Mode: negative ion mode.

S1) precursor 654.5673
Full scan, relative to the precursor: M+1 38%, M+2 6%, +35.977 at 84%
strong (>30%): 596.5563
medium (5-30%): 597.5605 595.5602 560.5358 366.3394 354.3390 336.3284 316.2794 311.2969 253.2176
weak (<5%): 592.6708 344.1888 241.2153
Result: Likely inorganic or metal-containing ion. RT 15.8 min. Collision energy 30.

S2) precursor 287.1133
strong (>30%): 59.0138 [C2H3O2-]
medium (5-30%): 287.1143 [precursor] 227.9730 203.9736 185.9640
weak (<5%): 136.9151 92.0632 87.0083 [C3H3O3-]
Result: Tentative composition C13H19O7-. The spectrum may be mixed. RT 15.8 min. Collision energy 30.

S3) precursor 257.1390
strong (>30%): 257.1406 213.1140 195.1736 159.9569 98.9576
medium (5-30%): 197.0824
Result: Tentative composition C13H21O5-. The spectrum may be mixed. RT 15.8 min. Collision energy 30.

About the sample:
Mass spectrometer: Thermo Orbitrap ID-X Tribrid
Method: negative mode lipidomics, C18
Run type: pooled QC
Run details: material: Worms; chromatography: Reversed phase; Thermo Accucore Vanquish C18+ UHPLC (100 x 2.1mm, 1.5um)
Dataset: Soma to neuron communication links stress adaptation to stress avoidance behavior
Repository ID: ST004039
